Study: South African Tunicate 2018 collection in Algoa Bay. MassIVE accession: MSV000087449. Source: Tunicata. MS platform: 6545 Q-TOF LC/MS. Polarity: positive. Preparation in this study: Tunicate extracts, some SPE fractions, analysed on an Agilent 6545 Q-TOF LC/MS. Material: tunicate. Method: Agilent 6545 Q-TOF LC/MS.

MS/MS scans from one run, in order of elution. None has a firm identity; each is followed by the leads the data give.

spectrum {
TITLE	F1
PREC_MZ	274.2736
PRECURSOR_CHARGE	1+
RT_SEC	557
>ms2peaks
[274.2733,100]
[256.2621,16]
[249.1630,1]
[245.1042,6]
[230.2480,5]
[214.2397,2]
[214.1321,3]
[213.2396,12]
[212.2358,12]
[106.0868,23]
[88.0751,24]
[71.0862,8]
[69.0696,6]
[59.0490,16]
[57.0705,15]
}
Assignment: Tentatively Lauryldiethanolamine, CCCCCCCCCCCCN(CCO)CCO or a related isomer (C16H35NO2, [M+H]+). Likely class: Organonitrogen compounds. Estimated probability 0.67.
Structure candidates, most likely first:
- 0.44 Lauryldiethanolamine, CCCCCCCCCCCCN(CCO)CCO as [M+H]+
- 0.13 Palmitic acid, CCCCCCCCCCCCCCCC(=O)O as [M+NH4]+
- 0.43 none of these
Fragment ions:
- m/z 274.2733 C16H36NO2+ precursor
- m/z 256.2621 C16H34NO+ loss of H2O
- m/z 230.2480 C14H32NO+ loss of C2H4O
- m/z 106.0868 C4H12NO2+
- m/z 88.0751 C4H10NO+
- m/z 71.0862 C5H11+
- m/z 69.0696 C5H9+
- m/z 59.0490 C3H7O+
- m/z 57.0705 C4H9+

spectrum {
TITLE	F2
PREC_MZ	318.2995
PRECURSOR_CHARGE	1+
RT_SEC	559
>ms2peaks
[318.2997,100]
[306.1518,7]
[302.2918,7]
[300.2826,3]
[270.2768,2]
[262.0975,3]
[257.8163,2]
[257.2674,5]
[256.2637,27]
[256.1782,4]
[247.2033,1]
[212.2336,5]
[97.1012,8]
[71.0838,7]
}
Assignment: The ion is C18H40NO3+.

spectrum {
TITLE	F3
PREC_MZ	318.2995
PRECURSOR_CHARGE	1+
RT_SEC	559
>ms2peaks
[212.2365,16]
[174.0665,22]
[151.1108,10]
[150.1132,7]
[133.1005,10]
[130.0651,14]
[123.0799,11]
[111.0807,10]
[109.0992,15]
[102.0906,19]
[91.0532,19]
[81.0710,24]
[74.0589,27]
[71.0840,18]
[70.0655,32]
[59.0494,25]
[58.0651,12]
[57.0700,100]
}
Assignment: Tentative composition C18H40NO3+. Estimated probability 0.76.
Fragment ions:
- m/z 212.2365 C14H30N+
- m/z 151.1108 C10H15O+
- m/z 150.1132 C6H16NO3+
- m/z 133.1005 C10H13+
- m/z 123.0799 C8H11O+
- m/z 111.0807 C7H11O+
- m/z 91.0532 C7H7+
- m/z 59.0494 C3H7O+
- m/z 57.0700 C4H9+

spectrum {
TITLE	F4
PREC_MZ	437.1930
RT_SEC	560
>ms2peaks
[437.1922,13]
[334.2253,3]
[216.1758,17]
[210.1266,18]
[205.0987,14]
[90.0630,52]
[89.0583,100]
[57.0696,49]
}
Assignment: Tentative composition C24H30NaO6+. This scan alone may not settle the call.

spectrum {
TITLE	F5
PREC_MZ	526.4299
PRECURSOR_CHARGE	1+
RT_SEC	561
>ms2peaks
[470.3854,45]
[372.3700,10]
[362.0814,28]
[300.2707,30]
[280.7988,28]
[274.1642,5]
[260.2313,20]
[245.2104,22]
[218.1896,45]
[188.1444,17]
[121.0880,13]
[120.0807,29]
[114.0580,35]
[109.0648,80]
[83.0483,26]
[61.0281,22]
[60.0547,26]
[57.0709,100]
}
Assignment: Small ions: 120.0807 C8H10N+, 109.0648 C7H9O+, 61.0281 C2H5O2+. Possible markers: 120.0807 (phenylalanine immonium).

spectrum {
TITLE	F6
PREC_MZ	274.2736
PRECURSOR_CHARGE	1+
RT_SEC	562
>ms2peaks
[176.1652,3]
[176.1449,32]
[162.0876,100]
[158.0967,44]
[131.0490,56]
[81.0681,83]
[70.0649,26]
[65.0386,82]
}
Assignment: The ion is C16H36NO2+. This scan alone may not settle the call. Much of the strong signal is not assigned to this ion.

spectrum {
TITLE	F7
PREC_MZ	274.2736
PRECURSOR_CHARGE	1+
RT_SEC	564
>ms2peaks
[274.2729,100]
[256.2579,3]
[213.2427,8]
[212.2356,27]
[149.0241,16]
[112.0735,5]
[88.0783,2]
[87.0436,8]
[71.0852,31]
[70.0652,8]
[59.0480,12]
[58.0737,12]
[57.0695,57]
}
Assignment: Ion C16H36NO2+, likely [M+H]+ of C16H35NO2; structure open. Estimated probability 0.81.
Structure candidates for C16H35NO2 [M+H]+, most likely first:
- 0.39 Lauryldiethanolamine, CCCCCCCCCCCCN(CCO)CCO
- 0.61 none of these
Fragment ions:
- m/z 274.2729 C16H36NO2+ precursor
- m/z 87.0436 C4H7O2+
- m/z 71.0852 C5H11+
- m/z 70.0652 C4H8N+
- m/z 57.0695 C4H9+

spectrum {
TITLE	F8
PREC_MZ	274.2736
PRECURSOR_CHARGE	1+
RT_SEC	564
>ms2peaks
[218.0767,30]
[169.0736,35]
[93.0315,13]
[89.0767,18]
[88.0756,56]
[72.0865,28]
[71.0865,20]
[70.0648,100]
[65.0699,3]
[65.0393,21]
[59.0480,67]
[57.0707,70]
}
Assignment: Ion C16H36NO2+, likely [M+H]+ of C16H35NO2; structure open. Likely class: Fatty Acyls. This scan alone may not settle the call. Estimated probability 0.87.
Structure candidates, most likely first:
- 0.39 Lauryldiethanolamine, CCCCCCCCCCCCN(CCO)CCO as [M+H]+
- 0.11 Palmitic acid, CCCCCCCCCCCCCCCC(=O)O as [M+NH4]+
- 0.03 Ethyl myristate, CCCCCCCCCCCCCC(=O)OCC as [M+NH4]+
- 0.47 none of these
Fragment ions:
- m/z 88.0756 C4H10NO+
- m/z 70.0648 C4H8N+
- m/z 65.0393 C5H5+
- m/z 57.0707 C4H9+
